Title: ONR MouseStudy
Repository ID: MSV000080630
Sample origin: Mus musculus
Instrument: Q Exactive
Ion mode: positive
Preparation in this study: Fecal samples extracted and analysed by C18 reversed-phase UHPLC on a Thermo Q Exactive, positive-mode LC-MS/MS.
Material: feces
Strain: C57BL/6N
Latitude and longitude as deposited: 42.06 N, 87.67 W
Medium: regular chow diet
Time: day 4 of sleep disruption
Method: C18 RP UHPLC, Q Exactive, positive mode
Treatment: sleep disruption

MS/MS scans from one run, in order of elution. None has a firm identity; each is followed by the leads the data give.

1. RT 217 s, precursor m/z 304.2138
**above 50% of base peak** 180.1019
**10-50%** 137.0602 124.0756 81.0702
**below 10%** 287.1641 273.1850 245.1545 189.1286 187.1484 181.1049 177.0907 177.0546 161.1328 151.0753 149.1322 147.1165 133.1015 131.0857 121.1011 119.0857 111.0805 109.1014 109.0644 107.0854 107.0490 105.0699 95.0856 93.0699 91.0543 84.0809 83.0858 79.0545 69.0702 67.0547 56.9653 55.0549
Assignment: Small ions: 95.0856 C7H11+, 93.0699 C7H9+, 91.0543 C7H7+, 81.0702 C6H9+. No formula scored well. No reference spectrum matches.

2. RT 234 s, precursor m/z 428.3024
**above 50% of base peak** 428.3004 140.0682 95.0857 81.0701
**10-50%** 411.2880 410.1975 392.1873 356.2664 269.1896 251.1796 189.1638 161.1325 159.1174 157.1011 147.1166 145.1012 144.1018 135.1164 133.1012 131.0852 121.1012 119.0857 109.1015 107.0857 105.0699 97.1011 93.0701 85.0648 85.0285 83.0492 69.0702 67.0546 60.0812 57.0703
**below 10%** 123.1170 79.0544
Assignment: Ion formula C23H42NO6+; adduct and structure open. Likely class: Fatty Acyls. A better scan would help confirm this. Estimated probability 0.90.
Assigned peaks: 57.0703 = C4H9+; 60.0812 = C3H10N+; 67.0546 = C5H7+; 69.0702 = C5H9+; 79.0544 = C6H7+; 81.0701 = C6H9+; 83.0492 = C5H7O+; 85.0285 = C4H5O2+; 85.0648 = C5H9O+; 93.0701 = C7H9+; 95.0857 = C7H11+; 97.1011 = C7H13+; 105.0699 = C8H9+; 107.0857 = C8H11+; 109.1015 = C8H13+; 119.0857 = C9H11+; 123.1170 = C9H15+; 131.0852 = C10H11+; 133.1012 = C10H13+; 135.1164 = C10H15+; 144.1018 = C7H14NO2+; 145.1012 = C11H13+; 147.1166 = C11H15+; 157.1011 = C12H13+; 159.1174 = C12H15+; 161.1325 = C12H17+; 189.1638 = C14H21+; 428.3004 = C23H42NO6+ precursor

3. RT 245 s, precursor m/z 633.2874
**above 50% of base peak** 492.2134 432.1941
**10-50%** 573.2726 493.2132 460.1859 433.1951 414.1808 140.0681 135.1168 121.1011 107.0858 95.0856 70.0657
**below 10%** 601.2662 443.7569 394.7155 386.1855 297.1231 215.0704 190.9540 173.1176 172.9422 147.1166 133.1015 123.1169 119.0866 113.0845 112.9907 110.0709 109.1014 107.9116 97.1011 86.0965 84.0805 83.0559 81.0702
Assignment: Small ions: 147.1166 C11H15+, 135.1168 C10H15+, 133.1015 C10H13+, 123.1169 C9H15+, 119.0866 C9H11+, 110.0709 C5H8N3+, 109.1014 C8H13+, 107.0858 C8H11+, 97.1011 C7H13+, 95.0856 C7H11+, 86.0965 C5H12N+, 84.0805 C5H10N+, 81.0702 C6H9+, 70.0657 C4H8N+. No formula scored well. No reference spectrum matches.

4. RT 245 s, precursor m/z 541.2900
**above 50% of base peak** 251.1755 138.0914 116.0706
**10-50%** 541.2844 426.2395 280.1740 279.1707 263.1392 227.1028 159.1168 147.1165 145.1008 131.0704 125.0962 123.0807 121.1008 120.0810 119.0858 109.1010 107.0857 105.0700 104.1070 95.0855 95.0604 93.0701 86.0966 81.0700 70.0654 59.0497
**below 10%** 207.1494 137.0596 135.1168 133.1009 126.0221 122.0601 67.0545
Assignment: Small ions: 159.1168 C12H15+, 147.1165 C11H15+, 145.1008 C11H13+, 135.1168 C10H15+, 133.1009 C10H13+, 120.0810 C8H10N+, 119.0858 C9H11+, 116.0706 C5H10NO2+, 109.1010 C8H13+, 107.0857 C8H11+, 105.0700 C8H9+, 104.1070 C5H14NO+, 95.0855 C7H11+, 95.0604 C5H7N2+, 93.0701 C7H9+, 86.0966 C5H12N+, 81.0700 C6H9+, 70.0654 C4H8N+, 67.0545 C5H7+, 59.0497 C3H7O+. Tentative formulas, best first: C30H41N2O7+ (score 0.09, explains 100%). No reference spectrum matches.

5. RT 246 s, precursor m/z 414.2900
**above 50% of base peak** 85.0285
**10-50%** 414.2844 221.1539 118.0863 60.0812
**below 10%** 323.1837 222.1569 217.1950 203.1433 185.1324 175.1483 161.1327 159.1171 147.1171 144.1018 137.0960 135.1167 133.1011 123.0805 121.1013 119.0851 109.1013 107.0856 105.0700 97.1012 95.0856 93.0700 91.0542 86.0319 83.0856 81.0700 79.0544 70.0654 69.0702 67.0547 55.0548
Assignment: Small ions: 119.0851 C9H11+, 118.0863 C5H12NO2+, 109.1013 C8H13+, 95.0856 C7H11+, 93.0700 C7H9+, 85.0285 C4H5O2+, 81.0700 C6H9+, 69.0702 C5H9+, 60.0812 C3H10N+. No formula scored well. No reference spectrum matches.

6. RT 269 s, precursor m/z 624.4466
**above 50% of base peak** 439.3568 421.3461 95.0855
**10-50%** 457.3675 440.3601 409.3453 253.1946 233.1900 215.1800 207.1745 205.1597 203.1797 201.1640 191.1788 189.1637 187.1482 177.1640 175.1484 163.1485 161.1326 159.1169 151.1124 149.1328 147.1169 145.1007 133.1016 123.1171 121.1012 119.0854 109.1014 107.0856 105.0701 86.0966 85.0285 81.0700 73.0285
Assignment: Ion formula C35H62NO8+; adduct and structure open. Likely class: Prenol lipids. Estimated probability 0.99.
Assigned peaks: 73.0285 = C3H5O2+; 81.0700 = C6H9+; 85.0285 = C4H5O2+; 95.0855 = C7H11+; 105.0701 = C8H9+; 107.0856 = C8H11+; 109.1014 = C8H13+; 119.0854 = C9H11+; 123.1171 = C9H15+; 133.1016 = C10H13+; 145.1007 = C11H13+; 147.1169 = C11H15+; 149.1328 = C11H17+; 151.1124 = C10H15O+; 159.1169 = C12H15+; 161.1326 = C12H17+; 163.1485 = C12H19+; 175.1484 = C13H19+; 177.1640 = C13H21+; 187.1482 = C14H19+; 189.1637 = C14H21+; 191.1788 = C14H23+; 201.1640 = C15H21+; 203.1797 = C15H23+; 205.1597 = C14H21O+; 207.1745 = C14H23O+; 215.1800 = C16H23+; 233.1900 = C16H25O+; 253.1946 = C19H25+; 457.3675 = C30H49O3+

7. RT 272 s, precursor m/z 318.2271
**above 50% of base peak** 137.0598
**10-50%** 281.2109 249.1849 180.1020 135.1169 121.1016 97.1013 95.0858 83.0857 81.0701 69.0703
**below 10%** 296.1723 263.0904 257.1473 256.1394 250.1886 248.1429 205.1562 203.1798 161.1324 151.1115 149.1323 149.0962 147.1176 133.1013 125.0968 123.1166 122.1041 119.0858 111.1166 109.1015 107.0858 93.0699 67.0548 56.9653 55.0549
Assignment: Tentative formulas, best first: C16H32NO5+ (score 0.52, explains 87%). Assuming C16H32NO5+: fragment formulas: 203.1798 C15H23+, 149.1323 C11H17+, 137.0598 C8H9O2+, 135.1169 C10H15+, 133.1013 C10H13+, 119.0858 C9H11+, 109.1015 C8H13+, 107.0858 C8H11+, 97.1013 C7H13+, 95.0858 C7H11+, 93.0699 C7H9+, 83.0857 C6H11+, 81.0701 C6H9+, 69.0703 C5H9+, 67.0548 C5H7+, 55.0549 C4H7+. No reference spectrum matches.

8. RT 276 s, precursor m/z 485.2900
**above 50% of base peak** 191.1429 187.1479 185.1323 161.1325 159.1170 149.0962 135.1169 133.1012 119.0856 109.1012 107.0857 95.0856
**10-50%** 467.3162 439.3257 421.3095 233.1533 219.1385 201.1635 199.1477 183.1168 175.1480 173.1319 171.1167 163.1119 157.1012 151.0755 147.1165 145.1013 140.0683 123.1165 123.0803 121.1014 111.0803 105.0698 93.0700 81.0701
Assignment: Best ion formula, uncertain: C29H41O6+. A better scan would help confirm this. Estimated probability 0.86.
Assigned peaks: 81.0701 = C6H9+; 93.0700 = C7H9+; 95.0856 = C7H11+; 105.0698 = C8H9+; 107.0857 = C8H11+; 109.1012 = C8H13+; 111.0803 = C7H11O+; 119.0856 = C9H11+; 123.0803 = C8H11O+; 123.1165 = C9H15+; 133.1012 = C10H13+; 135.1169 = C10H15+; 145.1013 = C11H13+; 147.1165 = C11H15+; 149.0962 = C10H13O+; 151.0755 = C9H11O2+; 157.1012 = C12H13+; 159.1170 = C12H15+; 161.1325 = C12H17+; 163.1119 = C11H15O+; 171.1167 = C13H15+; 173.1319 = C13H17+; 175.1480 = C13H19+; 183.1168 = C14H15+; 185.1323 = C14H17+; 187.1479 = C14H19+; 191.1429 = C13H19O+; 199.1477 = C15H19+; 201.1635 = C15H21+; 219.1385 = C14H19O2+; 233.1533 = C15H21O2+

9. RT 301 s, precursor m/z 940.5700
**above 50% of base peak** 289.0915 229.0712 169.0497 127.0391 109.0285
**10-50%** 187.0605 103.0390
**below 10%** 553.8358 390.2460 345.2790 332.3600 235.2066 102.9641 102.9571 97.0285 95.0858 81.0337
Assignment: C49H82NO16+; most likely C49H78O16 as [M+NH4]+. No structure assigned. Estimated probability 0.76.
Assigned peaks: 81.0337 = C5H5O+; 95.0858 = C7H11+; 97.0285 = C5H5O2+; 103.0390 = C4H7O3+; 109.0285 = C6H5O2+; 127.0391 = C6H7O3+; 169.0497 = C8H9O4+; 187.0605 = C8H11O5+; 229.0712 = C10H13O6+; 235.2066 = C16H27O+; 289.0915 = C12H17O8+; 345.2790 = C23H37O2+; 390.2460 = C19H36NO7+

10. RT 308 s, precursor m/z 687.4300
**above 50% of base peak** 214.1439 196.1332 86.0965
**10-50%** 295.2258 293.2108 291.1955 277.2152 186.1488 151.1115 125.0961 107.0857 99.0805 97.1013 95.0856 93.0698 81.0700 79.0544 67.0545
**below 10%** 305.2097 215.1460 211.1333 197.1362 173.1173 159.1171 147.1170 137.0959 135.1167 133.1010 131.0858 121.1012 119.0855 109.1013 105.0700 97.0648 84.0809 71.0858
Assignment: Small ions: 159.1171 C12H15+, 147.1170 C11H15+, 135.1167 C10H15+, 133.1010 C10H13+, 131.0858 C10H11+, 119.0855 C9H11+, 109.1013 C8H13+, 107.0857 C8H11+, 105.0700 C8H9+, 97.1013 C7H13+, 95.0856 C7H11+, 93.0698 C7H9+, 86.0965 C5H12N+, 81.0700 C6H9+, 79.0544 C6H7+, 71.0858 C5H11+, 67.0545 C5H7+. No formula scored well. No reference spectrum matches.

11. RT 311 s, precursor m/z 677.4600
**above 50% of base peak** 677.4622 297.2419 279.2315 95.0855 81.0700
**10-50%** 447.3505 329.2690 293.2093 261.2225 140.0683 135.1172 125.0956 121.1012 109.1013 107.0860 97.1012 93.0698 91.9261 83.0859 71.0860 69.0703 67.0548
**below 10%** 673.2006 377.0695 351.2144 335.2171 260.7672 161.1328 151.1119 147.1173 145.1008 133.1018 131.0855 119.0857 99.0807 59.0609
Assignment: Small ions: 161.1328 C12H17+, 147.1173 C11H15+, 145.1008 C11H13+, 135.1172 C10H15+, 133.1018 C10H13+, 131.0855 C10H11+, 119.0857 C9H11+, 109.1013 C8H13+, 107.0860 C8H11+, 97.1012 C7H13+, 95.0855 C7H11+, 93.0698 C7H9+, 83.0859 C6H11+, 81.0700 C6H9+, 71.0860 C5H11+, 69.0703 C5H9+, 67.0548 C5H7+, 59.0609 C2H7N2+. Tentative formulas, best first: C39H65O9+ (score 0.31, explains 89%). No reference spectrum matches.

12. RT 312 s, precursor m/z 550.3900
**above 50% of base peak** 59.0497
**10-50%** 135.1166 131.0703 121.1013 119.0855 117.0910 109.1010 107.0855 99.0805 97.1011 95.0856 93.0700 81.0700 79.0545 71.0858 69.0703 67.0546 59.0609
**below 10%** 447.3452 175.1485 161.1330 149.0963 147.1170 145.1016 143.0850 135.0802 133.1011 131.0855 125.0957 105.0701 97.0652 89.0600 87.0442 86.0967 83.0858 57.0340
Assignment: Small ions: 161.1330 C12H17+, 147.1170 C11H15+, 145.1016 C11H13+, 143.0850 C11H11+, 135.1166 C10H15+, 133.1011 C10H13+, 131.0855 C10H11+, 119.0855 C9H11+, 109.1010 C8H13+, 107.0855 C8H11+, 105.0701 C8H9+, 97.1011 C7H13+, 95.0856 C7H11+, 93.0700 C7H9+, 89.0600 C4H9O2+, 87.0442 C4H7O2+, 86.0967 C5H12N+, 83.0858 C6H11+, 81.0700 C6H9+, 79.0545 C6H7+, 71.0858 C5H11+, 69.0703 C5H9+, 67.0546 C5H7+, 59.0609 C2H7N2+, 59.0497 C3H7O+, 57.0340 C3H5O+. Tentative formulas, best first: C35H52NO4+ (score 0.35, explains 94%). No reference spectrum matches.

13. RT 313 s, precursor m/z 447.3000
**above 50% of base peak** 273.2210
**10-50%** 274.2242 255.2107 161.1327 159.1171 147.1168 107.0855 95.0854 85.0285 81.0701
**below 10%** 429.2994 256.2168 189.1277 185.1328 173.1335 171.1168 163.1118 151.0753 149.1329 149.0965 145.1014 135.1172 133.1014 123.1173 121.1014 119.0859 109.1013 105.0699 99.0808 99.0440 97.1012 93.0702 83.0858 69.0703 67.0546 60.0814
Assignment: Small ions: 173.1335 C13H17+, 161.1327 C12H17+, 159.1171 C12H15+, 149.1329 C11H17+, 147.1168 C11H15+, 145.1014 C11H13+, 135.1172 C10H15+, 133.1014 C10H13+, 123.1173 C9H15+, 119.0859 C9H11+, 109.1013 C8H13+, 107.0855 C8H11+, 105.0699 C8H9+, 95.0854 C7H11+, 93.0702 C7H9+, 85.0285 C4H5O2+, 83.0858 C6H11+, 81.0701 C6H9+, 69.0703 C5H9+, 67.0546 C5H7+. Tentative formulas, best first: C29H39N2O2+ (score 0.35, explains 94%). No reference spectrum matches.

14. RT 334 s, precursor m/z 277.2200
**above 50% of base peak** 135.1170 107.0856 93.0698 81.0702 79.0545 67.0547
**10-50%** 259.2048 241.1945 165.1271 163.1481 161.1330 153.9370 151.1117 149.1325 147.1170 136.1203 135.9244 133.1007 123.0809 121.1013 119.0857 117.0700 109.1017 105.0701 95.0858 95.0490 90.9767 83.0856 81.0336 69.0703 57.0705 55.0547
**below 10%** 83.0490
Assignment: Small ions: 69.0703 C5H9+, 67.0547 C5H7+, 57.0705 C4H9+, 55.0547 C4H7+. Tentative formulas, best first: C15H33O2S+ (score 0.15, explains 93%). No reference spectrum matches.

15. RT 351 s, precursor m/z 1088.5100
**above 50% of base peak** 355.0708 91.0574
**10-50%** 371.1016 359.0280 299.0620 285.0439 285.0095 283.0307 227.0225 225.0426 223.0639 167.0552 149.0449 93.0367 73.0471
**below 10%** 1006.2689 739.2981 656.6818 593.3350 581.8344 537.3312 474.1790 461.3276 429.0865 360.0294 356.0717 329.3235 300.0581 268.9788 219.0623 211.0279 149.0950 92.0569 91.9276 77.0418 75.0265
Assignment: Likely siloxane background ion. Estimated probability 0.95.

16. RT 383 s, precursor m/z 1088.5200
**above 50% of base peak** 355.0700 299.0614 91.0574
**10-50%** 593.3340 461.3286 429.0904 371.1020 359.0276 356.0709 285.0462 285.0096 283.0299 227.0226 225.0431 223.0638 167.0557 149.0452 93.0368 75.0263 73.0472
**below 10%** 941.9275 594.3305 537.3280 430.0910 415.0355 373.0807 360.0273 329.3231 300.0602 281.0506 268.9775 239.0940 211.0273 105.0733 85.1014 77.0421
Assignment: Likely siloxane background ion. Estimated probability 0.95.

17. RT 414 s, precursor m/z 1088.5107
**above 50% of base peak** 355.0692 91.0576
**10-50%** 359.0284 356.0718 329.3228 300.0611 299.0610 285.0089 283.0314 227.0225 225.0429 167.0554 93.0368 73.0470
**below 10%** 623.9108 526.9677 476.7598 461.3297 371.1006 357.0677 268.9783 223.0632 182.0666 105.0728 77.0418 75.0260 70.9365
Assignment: Likely siloxane background ion. Estimated probability 0.95.
